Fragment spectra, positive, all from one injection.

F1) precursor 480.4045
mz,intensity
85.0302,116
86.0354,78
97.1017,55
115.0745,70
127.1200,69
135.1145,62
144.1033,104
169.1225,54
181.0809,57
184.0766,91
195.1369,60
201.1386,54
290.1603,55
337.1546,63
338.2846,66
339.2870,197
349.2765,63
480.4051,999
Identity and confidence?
By mass alone: 169.1225 C10H17O2+, 97.1017 C7H13+. Formula: undetermined. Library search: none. Retention 8.7 min.

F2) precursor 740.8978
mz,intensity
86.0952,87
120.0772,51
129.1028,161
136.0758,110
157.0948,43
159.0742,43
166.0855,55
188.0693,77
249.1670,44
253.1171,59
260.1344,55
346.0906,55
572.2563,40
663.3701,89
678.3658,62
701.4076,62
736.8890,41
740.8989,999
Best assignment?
By mass alone: 136.0758 C8H10NO+, 129.1028 C6H13N2O+. Formula: undetermined. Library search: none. Retention 5.2 min.

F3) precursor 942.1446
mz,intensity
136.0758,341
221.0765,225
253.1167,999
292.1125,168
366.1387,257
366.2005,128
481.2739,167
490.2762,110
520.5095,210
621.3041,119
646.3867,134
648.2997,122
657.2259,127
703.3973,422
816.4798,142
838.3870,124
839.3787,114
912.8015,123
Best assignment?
By mass alone: 136.0758 C8H10NO+. Formula: undetermined. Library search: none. Retention 5.9 min.

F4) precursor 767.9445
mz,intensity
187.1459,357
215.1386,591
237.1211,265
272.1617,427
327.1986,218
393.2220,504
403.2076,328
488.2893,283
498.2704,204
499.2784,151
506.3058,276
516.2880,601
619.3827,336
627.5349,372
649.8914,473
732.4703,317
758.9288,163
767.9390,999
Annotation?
Formula: undetermined. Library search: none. Retention 5.8 min.

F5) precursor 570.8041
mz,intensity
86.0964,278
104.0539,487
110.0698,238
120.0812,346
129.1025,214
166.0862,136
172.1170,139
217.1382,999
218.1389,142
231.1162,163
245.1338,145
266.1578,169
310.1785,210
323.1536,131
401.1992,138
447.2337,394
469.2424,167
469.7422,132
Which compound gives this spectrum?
By mass alone: 129.1025 C6H13N2O+, 120.0812 C8H10N+, 86.0964 C5H12N+. Formula: undetermined. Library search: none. Retention 5.0 min.

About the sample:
Organism or sample type: Homo sapiens
Mass spectrometer: maXis
Extract: ethyl acetate and methanol
Material: sputum
Clinical group: cystic fibrosis
Method: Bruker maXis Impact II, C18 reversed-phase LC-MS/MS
Study: Longitudinal CF Sputum Samples
